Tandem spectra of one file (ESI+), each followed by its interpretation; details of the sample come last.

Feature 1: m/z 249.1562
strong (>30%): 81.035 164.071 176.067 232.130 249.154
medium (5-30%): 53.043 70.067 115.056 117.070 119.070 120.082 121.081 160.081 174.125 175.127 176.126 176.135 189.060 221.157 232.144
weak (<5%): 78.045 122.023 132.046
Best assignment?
Losses from the precursor: NH3 to 232.130. Observed at 13.4 min.

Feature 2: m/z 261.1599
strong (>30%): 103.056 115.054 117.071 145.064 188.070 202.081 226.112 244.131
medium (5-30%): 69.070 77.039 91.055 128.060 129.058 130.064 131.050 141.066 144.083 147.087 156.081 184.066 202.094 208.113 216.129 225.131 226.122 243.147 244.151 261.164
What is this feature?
Losses from the precursor: H2O + NH3 to 226.122. By mass alone: 156.081 C11H10N+, 117.071 C9H9+, 91.055 C7H7+, 77.039 C6H5+, 69.070 C5H9+. Observed at 13.4 min.

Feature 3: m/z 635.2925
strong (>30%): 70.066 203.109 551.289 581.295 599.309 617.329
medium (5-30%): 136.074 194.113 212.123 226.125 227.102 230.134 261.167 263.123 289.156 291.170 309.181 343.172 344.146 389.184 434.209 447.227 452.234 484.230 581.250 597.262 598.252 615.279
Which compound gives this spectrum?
By mass alone: 70.066 C4H8N+. Observed at 13.4 min.

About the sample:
Source given for the study: vinegar
Acquired on: Agilent 5977B,  TripleTOF5600
Material: commercial vinegar
Data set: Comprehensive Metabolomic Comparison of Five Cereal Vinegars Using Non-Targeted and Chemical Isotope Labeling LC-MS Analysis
Tags: GC-MS, LC-MS
